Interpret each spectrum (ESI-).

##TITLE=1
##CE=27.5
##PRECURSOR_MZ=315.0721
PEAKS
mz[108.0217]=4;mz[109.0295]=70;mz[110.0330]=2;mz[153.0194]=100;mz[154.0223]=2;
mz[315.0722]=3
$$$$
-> [M-H]- of C13H16O9; a weak lead is 2,3-dihydroxybenzoic acid 3-O-glucoside, O=C(O)c1cccc(OC2OC(CO)C(O)C(O)C2O)c1O or something close to it. Class: Organooxygen compounds. Confidence 0.51.
Candidates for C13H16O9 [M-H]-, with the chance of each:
  2,3-dihydroxybenzoic acid 3-O-glucoside, O=C(O)c1cccc(OC2OC(CO)C(O)C(O)C2O)c1O 0.18
  Protocatechuic acid 3-glucoside, O=C(O)c1ccc(O)c(OC2OC(CO)C(O)C(O)C2O)c1 0.09
  Protocatechuic acid 4-O-beta-glucoside, O=C(O)c1ccc(OC2OC(CO)C(O)C(O)C2O)c(O)c1 0.06
  other 0.67
Annotated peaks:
  m/z 315.0722 precursor
  m/z 153.0194 C7H5O4-
  m/z 109.0295 C6H5O2-

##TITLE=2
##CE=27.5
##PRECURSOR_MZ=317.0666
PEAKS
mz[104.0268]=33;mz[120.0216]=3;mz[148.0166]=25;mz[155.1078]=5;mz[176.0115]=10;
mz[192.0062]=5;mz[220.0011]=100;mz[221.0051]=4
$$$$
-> Likely formula C16H14O7 ([M-H]-, ion C16H13O7-). Confidence 0.88.
Annotated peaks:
  m/z 104.0268 C7H4O-•

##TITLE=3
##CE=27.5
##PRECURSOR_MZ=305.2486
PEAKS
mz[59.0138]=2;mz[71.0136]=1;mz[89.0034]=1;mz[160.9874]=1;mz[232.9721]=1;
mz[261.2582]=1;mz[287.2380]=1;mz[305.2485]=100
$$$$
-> Probably FA 20:3, C20H34O2, as [M-H]-. Confidence 0.87.
Annotated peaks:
  m/z 305.2485 precursor
  m/z 287.2380 C20H31O-
  m/z 71.0136 C3H3O2-
  m/z 59.0138 C2H3O2-

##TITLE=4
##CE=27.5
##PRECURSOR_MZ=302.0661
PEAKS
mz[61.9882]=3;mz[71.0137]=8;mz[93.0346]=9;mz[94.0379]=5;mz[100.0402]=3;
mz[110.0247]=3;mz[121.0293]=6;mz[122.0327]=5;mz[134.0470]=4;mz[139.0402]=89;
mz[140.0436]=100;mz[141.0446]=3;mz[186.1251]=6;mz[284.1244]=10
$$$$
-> Small ions: 139.0402 C7H7O3-, 121.0293 C7H5O2-, 93.0346 C6H5O-, 71.0137 C3H3O2-.

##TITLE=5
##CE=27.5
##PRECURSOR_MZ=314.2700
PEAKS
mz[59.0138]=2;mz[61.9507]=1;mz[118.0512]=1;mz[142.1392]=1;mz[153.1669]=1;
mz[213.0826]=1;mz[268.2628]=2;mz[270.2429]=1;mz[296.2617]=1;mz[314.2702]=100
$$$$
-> Composition C18H36NO3-; not identified further.

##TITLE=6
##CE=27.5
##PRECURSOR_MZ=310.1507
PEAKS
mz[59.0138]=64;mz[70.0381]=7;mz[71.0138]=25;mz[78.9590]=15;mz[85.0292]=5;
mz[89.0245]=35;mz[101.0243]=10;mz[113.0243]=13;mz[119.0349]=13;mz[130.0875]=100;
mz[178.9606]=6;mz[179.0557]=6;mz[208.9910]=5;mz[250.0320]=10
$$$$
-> Ion formula probably C12H24NO8-. Confidence 0.83.
Annotated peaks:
  m/z 179.0557 C6H11O6-
  m/z 130.0875 C6H12NO2-
  m/z 119.0349 C4H7O4-
  m/z 113.0243 C5H5O3-
  m/z 101.0243 C4H5O3-
  m/z 89.0245 C3H5O3-
  m/z 85.0292 C4H5O2-
  m/z 71.0138 C3H3O2-
  m/z 59.0138 C2H3O2-

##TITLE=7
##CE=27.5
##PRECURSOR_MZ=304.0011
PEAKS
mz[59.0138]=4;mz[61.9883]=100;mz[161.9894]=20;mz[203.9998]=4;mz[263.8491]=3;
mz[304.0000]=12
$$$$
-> Unassigned.

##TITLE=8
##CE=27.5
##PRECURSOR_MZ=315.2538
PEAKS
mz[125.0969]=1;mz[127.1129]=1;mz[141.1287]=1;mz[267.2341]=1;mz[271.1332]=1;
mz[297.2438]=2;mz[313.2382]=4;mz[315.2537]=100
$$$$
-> [M-H]- of C18H36O4; probably 9,10-Dihydroxystearic acid, CCCCCCCCC(O)C(O)CCCCCCCC(=O)O or a near isomer. Class: Fatty Acyls. Confidence 0.77.
Candidates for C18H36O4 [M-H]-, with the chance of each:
  9,10-Dihydroxystearic acid, CCCCCCCCC(O)C(O)CCCCCCCC(=O)O 0.77
  10,11-dihydroxy stearic acid, CCCCCCCC(O)C(O)CCCCCCCCC(=O)O 0.03
  other 0.20
Annotated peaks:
  m/z 315.2537 precursor
  m/z 297.2438 C18H33O3-
  m/z 267.2341 C17H31O2-
  m/z 141.1287 C9H17O-
  m/z 127.1129 C8H15O-
  m/z 125.0969 C8H13O-

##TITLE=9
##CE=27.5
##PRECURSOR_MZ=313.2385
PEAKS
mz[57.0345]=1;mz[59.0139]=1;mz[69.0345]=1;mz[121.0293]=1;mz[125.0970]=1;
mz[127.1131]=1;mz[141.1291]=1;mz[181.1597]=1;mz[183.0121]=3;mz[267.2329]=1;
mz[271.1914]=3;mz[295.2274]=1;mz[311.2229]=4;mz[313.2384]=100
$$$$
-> Composition C18H33O4-; not identified further. Class: Fatty Acyls. Confidence 1.00.
Annotated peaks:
  m/z 313.2384 precursor
  m/z 271.1914 C15H27O4-
  m/z 267.2329 C17H31O2-
  m/z 181.1597 C12H21O-
  m/z 141.1291 C9H17O-
  m/z 127.1131 C8H15O-
  m/z 125.0970 C8H13O-
  m/z 121.0293 C7H5O2-
  m/z 69.0345 C4H5O-
  m/z 59.0139 C2H3O2-
  m/z 57.0345 C3H5O-

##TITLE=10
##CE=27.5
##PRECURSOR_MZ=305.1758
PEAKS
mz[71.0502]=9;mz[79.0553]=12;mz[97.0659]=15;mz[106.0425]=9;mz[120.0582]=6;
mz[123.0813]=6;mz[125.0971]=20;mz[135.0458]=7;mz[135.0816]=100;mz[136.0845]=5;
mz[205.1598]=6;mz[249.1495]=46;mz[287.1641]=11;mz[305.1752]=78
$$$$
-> A weak lead: FA 18:5;O2, C18H26O4, [M-H]-. Confidence 0.51.
Annotated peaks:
  m/z 305.1752 precursor
  m/z 249.1495 C15H21O3-
  m/z 205.1598 C14H21O-
  m/z 135.0816 C9H11O-
  m/z 135.0458 C8H7O2-
  m/z 125.0971 C8H13O-
  m/z 123.0813 C8H11O-
  m/z 97.0659 C6H9O-
  m/z 79.0553 C6H7-
  m/z 71.0502 C4H7O-

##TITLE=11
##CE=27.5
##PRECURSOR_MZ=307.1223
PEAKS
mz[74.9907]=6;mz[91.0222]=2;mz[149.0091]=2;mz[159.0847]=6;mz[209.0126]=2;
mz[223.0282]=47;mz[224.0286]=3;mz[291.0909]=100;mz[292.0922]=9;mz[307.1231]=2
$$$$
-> Ranked ion formulas (unconfirmed): C13H23O6S- 0.84. Top candidate: [M-H]- of C13H24O6S. Assuming C13H23O6S-: peaks explained: 291.0909 C12H19O6S-, 223.0282 C7H11O6S-, 159.0847 C8H15OS-, 74.9907 C2H3OS-.

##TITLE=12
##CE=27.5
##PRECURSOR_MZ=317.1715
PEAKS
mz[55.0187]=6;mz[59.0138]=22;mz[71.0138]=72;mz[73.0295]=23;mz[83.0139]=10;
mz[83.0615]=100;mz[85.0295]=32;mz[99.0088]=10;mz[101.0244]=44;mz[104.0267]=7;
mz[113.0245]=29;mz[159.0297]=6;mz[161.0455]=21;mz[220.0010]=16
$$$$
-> Ion formula probably C14H25N2O6-. Confidence 0.59.
Annotated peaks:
  m/z 161.0455 C6H9O5-
  m/z 159.0297 C6H7O5-
  m/z 113.0245 C5H5O3-
  m/z 101.0244 C4H5O3-
  m/z 99.0088 C4H3O3-
  m/z 85.0295 C4H5O2-
  m/z 83.0615 C4H7N2-
  m/z 83.0139 C4H3O2-
  m/z 73.0295 C3H5O2-
  m/z 71.0138 C3H3O2-
  m/z 59.0138 C2H3O2-
  m/z 55.0187 C3H3O-

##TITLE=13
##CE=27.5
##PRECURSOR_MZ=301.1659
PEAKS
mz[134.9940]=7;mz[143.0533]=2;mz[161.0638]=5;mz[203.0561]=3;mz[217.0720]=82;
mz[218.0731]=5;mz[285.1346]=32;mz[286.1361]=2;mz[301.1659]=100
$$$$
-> Ranked ion formulas (unconfirmed): C15H25O6- 0.89. Top candidate: [M-H]- of C15H26O6. Assuming C15H25O6-: assigned ions: 285.1346 C14H21O6-, 217.0720 C9H13O6-, 134.9940 C3H3O6-.

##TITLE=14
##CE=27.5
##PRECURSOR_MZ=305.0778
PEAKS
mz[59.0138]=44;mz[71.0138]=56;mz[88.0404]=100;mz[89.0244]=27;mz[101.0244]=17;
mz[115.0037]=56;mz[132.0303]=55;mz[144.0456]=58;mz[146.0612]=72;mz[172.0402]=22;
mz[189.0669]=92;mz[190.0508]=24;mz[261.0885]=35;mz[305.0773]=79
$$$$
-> [M-H]- of C14H14N2O6, probably 2-oxindole-3-acetyl-aspartic acid, O=C(O)CC(NC(=O)CC1C(=O)Nc2ccccc21)C(=O)O. Class: Carboxylic acids and derivatives. Confidence 0.73.
Candidates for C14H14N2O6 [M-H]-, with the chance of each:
  2-oxindole-3-acetyl-aspartic acid, O=C(O)CC(NC(=O)CC1C(=O)Nc2ccccc21)C(=O)O 0.73
  other 0.27
Annotated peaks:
  m/z 305.0773 precursor
  m/z 261.0885 C13H13N2O4-
  m/z 190.0508 C10H8NO3-
  m/z 189.0669 C10H9N2O2- (piece *NC(=O)CC1C(=O)Nc2ccccc21)
  m/z 172.0402 C10H6NO2- (piece *C(=O)CC1C(=O)Nc2ccccc21)
  m/z 146.0612 C9H8NO- (piece *CC1C(=O)Nc2ccccc21)
  m/z 144.0456 C9H6NO- (piece *CC1C(=O)Nc2ccccc21)
  m/z 132.0303 C4H6NO4- (piece *NC(CC(=O)O)C(=O)O)
  m/z 115.0037 C4H3O4- (piece *C(CC(=O)O)C(=O)O)
  m/z 101.0244 C4H5O3-
  m/z 89.0244 C3H5O3-
  m/z 88.0404 C3H6NO2-
  m/z 71.0138 C3H3O2-
  m/z 59.0138 C2H3O2- acetate or sugar cross-ring ion

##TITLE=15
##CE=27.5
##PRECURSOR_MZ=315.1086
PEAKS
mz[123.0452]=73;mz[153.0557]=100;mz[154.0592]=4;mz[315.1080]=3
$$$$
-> [M-H]- of C14H20O8; a weak lead is Cimidahurinine, OCCc1ccc(O)c(OC2OC(CO)C(O)C(O)C2O)c1 or something close to it. Class: Organooxygen compounds. Confidence 0.51.
Candidates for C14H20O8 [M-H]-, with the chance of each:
  2-Hydroxy-4-(2-hydroxyethyl)phenyl-beta-D-glucopyranoside, OCCc1ccc(OC2OC(CO)C(O)C(O)C2O)c(O)c1 0.10
  Cimidahurinine, OCCc1ccc(O)c(OC2OC(CO)C(O)C(O)C2O)c1 0.05
  other 0.85
Annotated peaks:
  m/z 315.1080 precursor
  m/z 153.0557 C8H9O3-
  m/z 123.0452 C7H7O2-

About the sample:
Species named by the depositors: Adiantum capillus-veneris
Instrument: Q Exactive
Dataset: Reference metabolome of Adiantum capillus-veneris, several tissues, redundant spectra removed
